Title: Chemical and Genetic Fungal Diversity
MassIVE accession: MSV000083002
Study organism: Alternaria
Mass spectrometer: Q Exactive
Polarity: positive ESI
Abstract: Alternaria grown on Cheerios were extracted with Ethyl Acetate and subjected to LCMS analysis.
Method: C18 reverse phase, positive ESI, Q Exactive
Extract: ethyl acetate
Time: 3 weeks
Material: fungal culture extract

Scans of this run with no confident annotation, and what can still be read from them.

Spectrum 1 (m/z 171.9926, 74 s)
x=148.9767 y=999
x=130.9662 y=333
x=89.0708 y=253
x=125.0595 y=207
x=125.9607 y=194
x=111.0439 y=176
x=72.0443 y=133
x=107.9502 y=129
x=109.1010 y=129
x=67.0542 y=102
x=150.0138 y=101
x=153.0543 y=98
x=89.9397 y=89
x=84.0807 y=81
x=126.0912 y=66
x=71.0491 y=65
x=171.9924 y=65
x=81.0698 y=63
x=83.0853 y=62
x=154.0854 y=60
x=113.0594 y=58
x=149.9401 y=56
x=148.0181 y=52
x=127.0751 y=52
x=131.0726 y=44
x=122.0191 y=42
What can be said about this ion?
Probably not a sample metabolite as such: iron adduct ion, FeC4H8N2O2+. A better scan would help confirm this.

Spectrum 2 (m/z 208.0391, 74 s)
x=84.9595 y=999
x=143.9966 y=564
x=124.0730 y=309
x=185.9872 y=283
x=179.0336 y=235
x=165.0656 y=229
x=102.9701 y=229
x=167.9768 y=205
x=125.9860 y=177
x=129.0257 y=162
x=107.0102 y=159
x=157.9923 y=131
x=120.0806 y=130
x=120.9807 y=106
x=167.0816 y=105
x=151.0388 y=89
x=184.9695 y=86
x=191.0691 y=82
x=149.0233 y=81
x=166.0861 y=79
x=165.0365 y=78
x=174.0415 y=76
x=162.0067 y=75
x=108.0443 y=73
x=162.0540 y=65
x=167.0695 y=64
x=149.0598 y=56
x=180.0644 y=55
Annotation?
Reads as inorganic or metal-containing ion. A better scan would help confirm this.

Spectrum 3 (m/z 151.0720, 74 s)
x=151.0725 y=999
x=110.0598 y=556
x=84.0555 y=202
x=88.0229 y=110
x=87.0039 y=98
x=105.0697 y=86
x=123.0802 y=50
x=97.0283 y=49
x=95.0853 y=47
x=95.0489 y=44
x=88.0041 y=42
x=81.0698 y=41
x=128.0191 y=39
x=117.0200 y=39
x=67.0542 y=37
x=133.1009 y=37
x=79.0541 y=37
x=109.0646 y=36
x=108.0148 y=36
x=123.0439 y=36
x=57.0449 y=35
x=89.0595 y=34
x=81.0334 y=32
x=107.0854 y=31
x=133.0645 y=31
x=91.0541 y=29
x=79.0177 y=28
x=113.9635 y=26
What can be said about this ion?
Fragments with one fitting formula: 110.0598 C6H8NO+, 109.0646 C7H9O+, 95.0853 C7H11+, 95.0489 C6H7O+, 89.0595 C4H9O2+, 84.0555 C3H6N3+, 81.0698 C6H9+, 81.0334 C5H5O+, 79.0541 C6H7+, 79.0177 C5H3O+, 67.0542 C5H7+, 57.0449 C2H5N2+.

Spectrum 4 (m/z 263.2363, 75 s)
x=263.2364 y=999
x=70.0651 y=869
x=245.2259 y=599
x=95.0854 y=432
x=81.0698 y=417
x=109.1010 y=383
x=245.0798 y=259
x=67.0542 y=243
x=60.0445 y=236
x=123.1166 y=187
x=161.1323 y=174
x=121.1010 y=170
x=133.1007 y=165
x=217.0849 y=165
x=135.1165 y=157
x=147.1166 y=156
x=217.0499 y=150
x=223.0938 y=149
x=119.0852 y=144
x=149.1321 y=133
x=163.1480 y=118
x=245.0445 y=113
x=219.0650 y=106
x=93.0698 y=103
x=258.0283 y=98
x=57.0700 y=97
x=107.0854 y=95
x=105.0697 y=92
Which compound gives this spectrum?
Mass differences fit H2O to 245.2259. Fragments with one fitting formula: 163.1480 C12H19+, 161.1323 C12H17+, 149.1321 C11H17+, 147.1166 C11H15+, 135.1165 C10H15+, 133.1007 C10H13+, 123.1166 C9H15+, 121.1010 C9H13+, 119.0852 C9H11+, 109.1010 C8H13+, 107.0854 C8H11+, 105.0697 C8H9+, 95.0854 C7H11+, 93.0698 C7H9+, 81.0698 C6H9+, 67.0542 C5H7+, 60.0445 C2H6NO+, 57.0700 C4H9+.

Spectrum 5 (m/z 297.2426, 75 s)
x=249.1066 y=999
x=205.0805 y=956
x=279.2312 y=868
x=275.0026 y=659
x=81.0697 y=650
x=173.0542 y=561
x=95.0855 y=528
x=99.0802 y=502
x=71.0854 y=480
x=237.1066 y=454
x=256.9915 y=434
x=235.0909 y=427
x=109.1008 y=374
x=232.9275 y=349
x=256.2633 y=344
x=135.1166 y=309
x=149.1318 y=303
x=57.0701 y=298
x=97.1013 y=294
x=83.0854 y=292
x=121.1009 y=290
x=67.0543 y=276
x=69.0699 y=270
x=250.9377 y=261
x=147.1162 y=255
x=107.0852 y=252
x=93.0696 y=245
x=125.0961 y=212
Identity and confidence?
Composition C18H33O3+; not identified further.
Annotated peaks: 57.0701 C4H9+ | 67.0543 C5H7+ | 69.0699 C5H9+ | 71.0854 C5H11+ | 81.0697 C6H9+ | 83.0854 C6H11+ | 93.0696 C7H9+ | 95.0855 C7H11+ | 97.1013 C7H13+ | 99.0802 C6H11O+ | 107.0852 C8H11+ | 109.1008 C8H13+ | 121.1009 C9H13+ | 125.0961 C8H13O+ | 135.1166 C10H15+ | 147.1162 C11H15+ | 149.1318 C11H17+ | 279.2312 C18H31O2+ (H2O lost)

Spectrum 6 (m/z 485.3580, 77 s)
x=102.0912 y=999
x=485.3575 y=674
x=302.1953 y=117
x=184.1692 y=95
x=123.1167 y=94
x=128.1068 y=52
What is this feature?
[M+H]+ of C26H48N2O6, probably CC1(C)CC(OC(=O)CCC(=O)OC2CC(C)(C)N(CCO)C(C)(C)C2)CC(C)(C)N1CCO. Likely class: Piperidines.
Annotated peaks: 102.0912 C5H12NO+ | 123.1167 C9H15+ | 128.1068 C7H14NO+ | 184.1692 C11H22NO+ (*C1CC(C)(C)N(CCO)C(C)(C)C1) | 302.1953 C15H28NO5+ (*OC(=O)CCC(=O)OC1CC(C)(C)N(CCO)C(C)(C)C1) | 485.3575 C26H49N2O6+ precursor
Structure candidates for C26H48N2O6 [M+H]+, most likely first: 0.72 CC1(C)CC(OC(=O)CCC(=O)OC2CC(C)(C)N(CCO)C(C)(C)C2)CC(C)(C)N1CCO | 0.04 CCON1C(C)(C)CC(OC(=O)CCC(=O)OC2CC(C)(C)N(OCC)C(C)(C)C2)CC1(C)C | 0.24 none of these

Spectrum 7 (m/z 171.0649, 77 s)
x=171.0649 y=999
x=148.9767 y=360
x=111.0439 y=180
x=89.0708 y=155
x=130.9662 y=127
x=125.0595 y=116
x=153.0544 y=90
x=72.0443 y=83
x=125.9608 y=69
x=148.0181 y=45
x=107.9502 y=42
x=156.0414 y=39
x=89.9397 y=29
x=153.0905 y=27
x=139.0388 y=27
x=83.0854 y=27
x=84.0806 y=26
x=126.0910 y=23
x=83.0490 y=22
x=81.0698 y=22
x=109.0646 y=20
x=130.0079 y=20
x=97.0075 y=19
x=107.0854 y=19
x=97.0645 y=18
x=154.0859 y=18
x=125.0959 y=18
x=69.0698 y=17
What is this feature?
Ion formula probably C8H11O4+.

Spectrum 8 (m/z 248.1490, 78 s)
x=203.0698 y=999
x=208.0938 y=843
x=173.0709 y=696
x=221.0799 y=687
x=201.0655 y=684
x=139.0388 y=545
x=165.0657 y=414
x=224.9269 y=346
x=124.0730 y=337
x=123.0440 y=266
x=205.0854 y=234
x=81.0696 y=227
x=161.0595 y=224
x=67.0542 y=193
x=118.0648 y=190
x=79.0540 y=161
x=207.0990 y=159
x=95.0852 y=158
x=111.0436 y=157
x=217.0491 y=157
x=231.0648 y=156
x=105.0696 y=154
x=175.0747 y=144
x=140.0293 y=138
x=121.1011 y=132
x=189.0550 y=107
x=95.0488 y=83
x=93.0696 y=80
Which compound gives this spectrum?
Ion formula probably C11H22NO5+. A better scan would help confirm this. Some main peaks are unassigned, so the spectrum may be mixed.

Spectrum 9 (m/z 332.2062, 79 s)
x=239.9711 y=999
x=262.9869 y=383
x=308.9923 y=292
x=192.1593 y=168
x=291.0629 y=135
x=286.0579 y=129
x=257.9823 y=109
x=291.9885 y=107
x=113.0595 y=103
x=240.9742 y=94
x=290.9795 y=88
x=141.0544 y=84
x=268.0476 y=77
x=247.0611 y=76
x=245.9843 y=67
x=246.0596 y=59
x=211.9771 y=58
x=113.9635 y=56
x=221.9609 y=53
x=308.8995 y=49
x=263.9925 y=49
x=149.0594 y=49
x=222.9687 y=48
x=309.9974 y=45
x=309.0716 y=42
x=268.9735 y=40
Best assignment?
Ion formula probably C16H30NO6+. A better scan would help confirm this. Some main peaks are unassigned, so the spectrum may be mixed.

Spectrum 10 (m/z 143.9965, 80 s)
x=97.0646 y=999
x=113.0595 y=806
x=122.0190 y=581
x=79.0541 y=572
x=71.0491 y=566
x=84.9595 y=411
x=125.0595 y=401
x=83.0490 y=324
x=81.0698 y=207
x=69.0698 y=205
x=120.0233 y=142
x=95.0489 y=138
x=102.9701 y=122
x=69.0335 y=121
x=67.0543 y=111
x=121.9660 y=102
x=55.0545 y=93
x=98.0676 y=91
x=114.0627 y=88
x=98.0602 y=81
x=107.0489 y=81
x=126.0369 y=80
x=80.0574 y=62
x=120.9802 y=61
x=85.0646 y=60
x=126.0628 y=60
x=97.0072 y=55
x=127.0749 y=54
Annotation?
Fragments with one fitting formula: 69.0335 C4H5O+.

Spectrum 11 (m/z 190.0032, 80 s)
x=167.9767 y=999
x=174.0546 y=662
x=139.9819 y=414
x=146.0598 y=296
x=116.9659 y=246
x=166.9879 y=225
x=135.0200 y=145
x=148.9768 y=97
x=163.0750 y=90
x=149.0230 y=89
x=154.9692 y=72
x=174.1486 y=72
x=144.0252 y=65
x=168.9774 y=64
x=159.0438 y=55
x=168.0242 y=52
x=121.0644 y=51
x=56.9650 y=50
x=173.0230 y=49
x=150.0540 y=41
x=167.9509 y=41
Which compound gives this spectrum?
Reads as inorganic or metal-containing ion.

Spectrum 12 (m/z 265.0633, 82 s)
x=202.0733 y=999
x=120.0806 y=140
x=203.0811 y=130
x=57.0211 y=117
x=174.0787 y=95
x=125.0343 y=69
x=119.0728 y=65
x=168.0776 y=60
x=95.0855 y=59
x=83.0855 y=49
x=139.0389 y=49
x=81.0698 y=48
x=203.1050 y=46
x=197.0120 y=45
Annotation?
Formula candidates: C12H13N2O3S+ 0.85. The first would be C12H12N2O3S as [M+H]+. Under C12H13N2O3S+: assigned ions: 203.0811 C11H11N2O2+, 139.0389 C7H7O3+, 125.0343 C5H5N2O2+, 120.0806 C8H10N+, 81.0698 C6H9+.

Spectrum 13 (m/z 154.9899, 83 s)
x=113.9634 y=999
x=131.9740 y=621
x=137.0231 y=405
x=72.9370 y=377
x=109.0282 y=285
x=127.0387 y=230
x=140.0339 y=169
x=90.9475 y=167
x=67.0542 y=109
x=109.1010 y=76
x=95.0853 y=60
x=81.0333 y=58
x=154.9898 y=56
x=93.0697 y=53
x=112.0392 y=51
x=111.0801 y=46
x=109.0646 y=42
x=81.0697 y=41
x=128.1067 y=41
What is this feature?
Probably not a sample metabolite as such: iron adduct ion, FeC4H7N2O+.

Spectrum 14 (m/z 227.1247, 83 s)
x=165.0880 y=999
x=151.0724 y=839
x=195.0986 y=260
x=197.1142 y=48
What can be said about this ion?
Mass differences fit CH4O to 195.0986.

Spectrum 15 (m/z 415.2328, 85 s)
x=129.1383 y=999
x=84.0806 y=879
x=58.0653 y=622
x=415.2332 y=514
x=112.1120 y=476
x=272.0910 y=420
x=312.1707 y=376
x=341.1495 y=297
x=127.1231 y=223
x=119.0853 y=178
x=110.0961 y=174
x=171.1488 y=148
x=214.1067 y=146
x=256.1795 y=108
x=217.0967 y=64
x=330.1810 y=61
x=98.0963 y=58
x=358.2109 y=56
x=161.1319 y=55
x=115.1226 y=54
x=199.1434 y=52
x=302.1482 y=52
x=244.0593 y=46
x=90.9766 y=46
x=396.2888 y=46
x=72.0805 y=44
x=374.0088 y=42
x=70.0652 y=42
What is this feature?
C22H31N4O4+; most likely C22H30N4O4 as [M+H]+. No structure assigned.
Annotated peaks: 58.0653 C3H8N+ | 70.0652 C4H8N+ | 72.0805 C4H10N+ | 84.0806 C5H10N+ | 98.0963 C6H12N+ | 110.0961 C7H12N+ | 112.1120 C7H14N+ | 115.1226 C6H15N2+ | 119.0853 C9H11+ | 127.1231 C7H15N2+ | 129.1383 C7H17N2+ | 161.1319 C12H17+ | 171.1488 C9H19N2O+ | 199.1434 C10H19N2O2+ | 214.1067 C10H16NO4+ | 217.0967 C12H13N2O2+ | 244.0593 C13H10NO4+ | 256.1795 C16H22N3+ | 272.0910 C15H14NO4+ | 312.1707 C18H22N3O2+ | 330.1810 C18H24N3O3+ (C4H7NO lost) | 341.1495 C19H21N2O4+ (C3H10N2 lost) | 358.2109 C20H28N3O3+ (C2H3NO lost) | 415.2332 C22H31N4O4+ precursor

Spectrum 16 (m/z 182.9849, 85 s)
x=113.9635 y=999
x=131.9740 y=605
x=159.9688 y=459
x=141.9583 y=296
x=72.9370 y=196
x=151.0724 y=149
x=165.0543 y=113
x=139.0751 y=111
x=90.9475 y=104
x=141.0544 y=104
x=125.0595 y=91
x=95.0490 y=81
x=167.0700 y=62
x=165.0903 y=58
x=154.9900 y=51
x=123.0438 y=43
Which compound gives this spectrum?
Reads as inorganic or metal-containing ion.

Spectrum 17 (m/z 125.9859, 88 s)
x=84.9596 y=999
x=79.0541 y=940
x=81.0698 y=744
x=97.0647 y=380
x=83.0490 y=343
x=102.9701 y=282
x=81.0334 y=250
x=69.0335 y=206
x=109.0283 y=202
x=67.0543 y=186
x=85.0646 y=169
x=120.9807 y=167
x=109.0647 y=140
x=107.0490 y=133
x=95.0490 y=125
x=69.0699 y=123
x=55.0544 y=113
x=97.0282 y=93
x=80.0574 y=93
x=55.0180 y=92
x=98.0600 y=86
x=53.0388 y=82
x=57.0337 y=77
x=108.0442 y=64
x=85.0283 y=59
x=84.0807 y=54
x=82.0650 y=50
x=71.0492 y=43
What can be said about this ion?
No confident match or formula.

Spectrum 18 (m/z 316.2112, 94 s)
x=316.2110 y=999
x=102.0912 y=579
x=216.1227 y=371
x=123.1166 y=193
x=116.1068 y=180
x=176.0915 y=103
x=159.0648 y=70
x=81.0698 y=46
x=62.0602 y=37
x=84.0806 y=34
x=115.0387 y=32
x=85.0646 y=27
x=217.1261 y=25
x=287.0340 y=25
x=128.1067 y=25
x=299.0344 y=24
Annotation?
[M+H]+ of C16H29NO5; a weak lead is COC(=O)CCC(=O)OCCN1C(C)(C)CC(O)CC1(C)C or something close to it.
Annotated peaks: 62.0602 C2H8NO+ | 81.0698 C6H9+ | 84.0806 C5H10N+ | 85.0646 C5H9O+ | 102.0912 C5H12NO+ | 115.0387 C5H7O3+ | 116.1068 C6H14NO+ | 123.1166 C9H15+ | 128.1067 C7H14NO+ | 159.0648 C7H11O4+ | 176.0915 C7H14NO4+ | 216.1227 C10H18NO4+ | 316.2110 C16H30NO5+ precursor
Structure candidates for C16H29NO5 [M+H]+, most likely first: 0.17 COC(=O)CCC(=O)OCCN1C(C)(C)CC(O)CC1(C)C | 0.06 C=C(CC(=O)OC)OOCCN1C(C)(C)CC(O)CC1(C)C | 0.05 COC(=O)CCC(=O)OCCN1C(C)(C)CCC(O)C1(C)C | 0.03 COC(=O)CCC(=O)OC1CC(C)(C)N(CCO)C(C)(C)C1 (in silico) | 0.69 none of these

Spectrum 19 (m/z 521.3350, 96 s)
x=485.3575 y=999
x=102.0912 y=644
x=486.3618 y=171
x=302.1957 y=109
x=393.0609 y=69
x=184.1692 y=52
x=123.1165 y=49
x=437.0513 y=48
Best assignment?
Mass differences fit HCl to 485.3575. Fragments with one fitting formula: 102.0912 C5H12NO+.
